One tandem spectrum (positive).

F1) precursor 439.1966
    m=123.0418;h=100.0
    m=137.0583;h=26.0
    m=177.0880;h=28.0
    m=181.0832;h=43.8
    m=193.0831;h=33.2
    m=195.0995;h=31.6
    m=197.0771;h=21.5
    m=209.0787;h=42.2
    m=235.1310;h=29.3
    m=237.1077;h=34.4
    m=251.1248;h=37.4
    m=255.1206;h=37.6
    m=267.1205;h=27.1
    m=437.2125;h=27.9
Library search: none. Formula: undetermined. It comes off at 10.7 min.

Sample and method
Instrument: maXis
Method: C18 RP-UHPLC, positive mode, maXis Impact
Run type: blank
Title: SEED Mouse Fecal
